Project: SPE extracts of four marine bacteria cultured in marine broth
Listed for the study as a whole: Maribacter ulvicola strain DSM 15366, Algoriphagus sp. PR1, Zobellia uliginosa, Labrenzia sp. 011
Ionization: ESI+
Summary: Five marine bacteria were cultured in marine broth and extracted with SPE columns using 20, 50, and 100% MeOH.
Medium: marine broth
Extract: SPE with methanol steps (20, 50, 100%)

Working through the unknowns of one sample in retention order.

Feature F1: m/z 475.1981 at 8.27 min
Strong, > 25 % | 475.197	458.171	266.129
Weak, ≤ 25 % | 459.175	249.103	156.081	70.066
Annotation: C26H27N4O5+; most likely C26H26N4O5 as [M+H]+. No structure assigned. (p = 0.74).
Candidates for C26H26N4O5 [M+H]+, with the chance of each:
- 0.17 COC(=O)c1ccc(C(=O)OC)c(NC(=O)N2CCC3(CC2)Nc2ccccc2-n2cccc23)c1
- 0.83 something else

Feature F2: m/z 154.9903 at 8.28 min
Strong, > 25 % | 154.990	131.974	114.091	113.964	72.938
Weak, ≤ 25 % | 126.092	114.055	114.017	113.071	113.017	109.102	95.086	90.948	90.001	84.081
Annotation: Reads as iron adduct ion (FeC4H7N2O+). (p = 0.96)

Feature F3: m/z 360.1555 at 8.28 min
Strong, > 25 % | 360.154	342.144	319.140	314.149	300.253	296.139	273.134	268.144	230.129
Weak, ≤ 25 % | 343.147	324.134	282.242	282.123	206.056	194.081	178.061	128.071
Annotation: C18H22N3O5+; most likely C18H21N3O5 as [M+H]+. No structure assigned. (p = 0.79)

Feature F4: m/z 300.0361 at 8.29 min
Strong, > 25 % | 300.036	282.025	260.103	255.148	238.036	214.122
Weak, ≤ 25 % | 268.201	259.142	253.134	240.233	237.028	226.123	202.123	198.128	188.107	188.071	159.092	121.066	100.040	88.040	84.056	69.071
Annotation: Precursor loses H2O to 282.025. By mass alone: 100.040 C4H6NO2+, 88.040 C3H6NO2+, 69.071 C5H9+.

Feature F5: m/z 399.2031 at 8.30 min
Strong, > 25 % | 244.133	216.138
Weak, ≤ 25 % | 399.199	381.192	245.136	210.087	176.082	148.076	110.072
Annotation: Peaks explained: 381.192 C21H25N4O3+, 244.133 C15H18NO2+, 216.138 C14H18NO+, 210.087 C9H12N3O3+, 148.076 C9H10NO+, 110.072 C5H8N3+. C21H27N4O4+; most likely C21H26N4O4 as [M+H]+. No structure assigned. (p = 0.81)

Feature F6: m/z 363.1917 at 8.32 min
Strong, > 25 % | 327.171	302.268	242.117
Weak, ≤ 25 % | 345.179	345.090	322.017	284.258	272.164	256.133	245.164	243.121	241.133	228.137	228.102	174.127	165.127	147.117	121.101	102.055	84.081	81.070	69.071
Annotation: Best ion formula, uncertain: C19H27N2O5+. (p = 0.77)

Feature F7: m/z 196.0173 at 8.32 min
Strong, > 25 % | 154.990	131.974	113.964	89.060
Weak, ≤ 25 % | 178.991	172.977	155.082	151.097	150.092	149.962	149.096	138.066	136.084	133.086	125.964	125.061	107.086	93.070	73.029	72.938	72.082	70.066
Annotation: Reads as iron adduct ion (FeC6H10N3O+). (p = 0.94)

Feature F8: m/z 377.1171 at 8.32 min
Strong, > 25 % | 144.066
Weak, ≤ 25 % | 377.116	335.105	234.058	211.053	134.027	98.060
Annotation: Fragments: 234.058 C12H12NO2S+, 144.066 C6H10NO3+, 134.027 C4H8NO2S+, 98.060 C5H8NO+. C18H21N2O5S+; most likely C18H20N2O5S as [M+H]+. No structure assigned. (p = 0.72).
Candidates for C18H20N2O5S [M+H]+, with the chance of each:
- 0.35 CNC(=O)CCC(NS(=O)(=O)c1ccc(-c2ccccc2)cc1)C(=O)O
- 0.04 CSc1ccc(N2CC(C(=O)OCC(=O)N3CCCC3=O)CC2=O)cc1
- 0.03 CSc1cccc(N2CC(C(=O)OCC(=O)N3CCCC3=O)CC2=O)c1
- 0.58 something else

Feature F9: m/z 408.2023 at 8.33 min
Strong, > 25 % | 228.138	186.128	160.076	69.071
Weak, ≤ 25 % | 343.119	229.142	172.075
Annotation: Precursor loses C6H12O6 to 228.138. By mass alone: 69.071 C5H9+.

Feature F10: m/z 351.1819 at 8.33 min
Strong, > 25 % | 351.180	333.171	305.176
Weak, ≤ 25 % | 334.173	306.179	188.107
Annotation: Assigned ions: 333.171 C20H21N4O+, 305.176 C19H21N4+, 188.107 C12H14NO+. Best ion formula, uncertain: C20H23N4O2+. (p = 0.70)

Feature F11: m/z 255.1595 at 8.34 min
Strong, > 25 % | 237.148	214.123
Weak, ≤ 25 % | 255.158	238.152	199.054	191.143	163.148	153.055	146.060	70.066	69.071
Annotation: Main product ions: 237.148 C14H21O3+, 163.148 C12H19+, 69.071 C5H9+. C14H23O4+; most likely C14H22O4 as [M+H]+. No structure assigned. (p = 0.79)

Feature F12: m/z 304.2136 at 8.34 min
Strong, > 25 % | 304.213
Weak, ≤ 25 % | 287.204	286.232	286.202	263.126	243.113	214.122	192.102	187.148	162.077	159.092	150.077	147.117	145.101	123.117	122.027	121.064	120.081	119.086	105.071	95.086	81.071
Annotation: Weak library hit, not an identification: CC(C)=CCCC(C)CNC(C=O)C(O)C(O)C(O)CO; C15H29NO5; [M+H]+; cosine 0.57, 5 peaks. Candidate ion formulas, none certain: C15H30NO5+ 0.60. Top candidate: [M+H]+ of C15H29NO5. Precursor loses H2O to 286.202. By mass alone: 123.117 C9H15+, 95.086 C7H11+.

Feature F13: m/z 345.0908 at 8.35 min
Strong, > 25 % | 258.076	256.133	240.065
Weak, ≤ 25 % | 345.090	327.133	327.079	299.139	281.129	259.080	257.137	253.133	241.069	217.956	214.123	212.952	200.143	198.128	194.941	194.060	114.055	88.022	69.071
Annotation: By mass alone: 114.055 C5H8NO2+, 69.071 C5H9+.

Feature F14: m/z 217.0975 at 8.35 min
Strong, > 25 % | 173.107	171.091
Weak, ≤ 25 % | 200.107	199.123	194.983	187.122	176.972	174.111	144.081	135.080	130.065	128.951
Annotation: Candidate ion formulas, none certain: C12H13N2O2+ 0.90. Top candidate: [M+H]+ of C12H12N2O2. Assuming C12H13N2O2+: fragment formulas: 173.107 C11H13N2+, 171.091 C11H11N2+, 144.081 C10H10N+, 135.080 C9H11O+, 130.065 C9H8N+. Precursor loses CO2 to 173.107, CH2O2 to 171.091.

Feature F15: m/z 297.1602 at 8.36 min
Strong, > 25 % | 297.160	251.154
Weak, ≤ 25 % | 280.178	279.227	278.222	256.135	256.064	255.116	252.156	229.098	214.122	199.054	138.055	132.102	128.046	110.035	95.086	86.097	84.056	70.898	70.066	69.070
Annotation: Best ion formula, uncertain: C18H21N2O2+.

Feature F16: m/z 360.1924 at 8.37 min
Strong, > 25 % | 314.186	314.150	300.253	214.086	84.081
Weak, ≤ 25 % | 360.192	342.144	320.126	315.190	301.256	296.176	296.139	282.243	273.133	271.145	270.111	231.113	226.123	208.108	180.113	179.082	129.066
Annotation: Best ion formula, uncertain: C19H26N3O4+. (p = 0.60)

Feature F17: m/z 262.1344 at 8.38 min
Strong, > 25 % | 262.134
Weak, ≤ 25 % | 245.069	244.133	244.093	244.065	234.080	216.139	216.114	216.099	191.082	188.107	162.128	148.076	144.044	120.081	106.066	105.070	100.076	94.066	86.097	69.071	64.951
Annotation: By mass alone: 162.128 C11H16N+, 120.081 C8H10N+, 94.066 C6H8N+. Often a marker: 120.081 (phenylalanine immonium); isomers are possible.

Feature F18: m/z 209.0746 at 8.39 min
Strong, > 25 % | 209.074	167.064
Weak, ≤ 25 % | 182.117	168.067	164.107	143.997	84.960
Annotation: Candidate ion formulas, none certain: C10H13N2OS+ 0.86. Top candidate: [M+H]+ of C10H12N2OS. Precursor loses C2H2O to 167.064.

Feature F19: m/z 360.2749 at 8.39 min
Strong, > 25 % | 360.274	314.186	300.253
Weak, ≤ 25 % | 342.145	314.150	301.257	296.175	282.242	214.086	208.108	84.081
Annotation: Main product ions: 300.253 C17H34NO3+, 282.242 C17H32NO2+, 84.081 C5H10N+. C19H38NO5+; most likely C19H37NO5 as [M+H]+. No structure assigned. Class: Carboxylic acids and derivatives. (p = 0.84).
Candidates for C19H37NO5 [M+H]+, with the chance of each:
- 0.38 3-[2-carboxyethyl(3-decoxypropyl)amino]propanoic acid, CCCCCCCCCCOCCCN(CCC(=O)O)CCC(=O)O
- 0.14 CC(C)CCCCCCCOCCCN(CCC(=O)O)CCC(=O)O
- 0.03 3-(2-carboxyethylamino)-6-(8-methylnonoxy)hexanoic acid, CC(C)CCCCCCCOCCCC(CC(=O)O)NCCC(=O)O
- 0.45 something else

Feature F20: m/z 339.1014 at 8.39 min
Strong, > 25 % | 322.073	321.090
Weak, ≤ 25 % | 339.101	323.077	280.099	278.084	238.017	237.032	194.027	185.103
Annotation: Candidate ion formulas, none certain: C15H19N2O5S+ 0.81. Top candidate: [M+H]+ of C15H18N2O5S. Precursor loses H2O to 321.090.

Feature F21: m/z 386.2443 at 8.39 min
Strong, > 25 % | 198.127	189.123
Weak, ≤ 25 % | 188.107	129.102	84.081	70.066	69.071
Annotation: Candidate ion formulas, none certain: C22H32N3O3+ 0.49. By mass alone: 84.081 C5H10N+.

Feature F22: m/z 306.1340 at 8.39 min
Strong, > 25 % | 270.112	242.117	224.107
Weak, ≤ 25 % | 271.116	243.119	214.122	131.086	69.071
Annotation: C16H20NO5+; most likely C16H19NO5 as [M+H]+. No structure assigned. (p = 0.72)
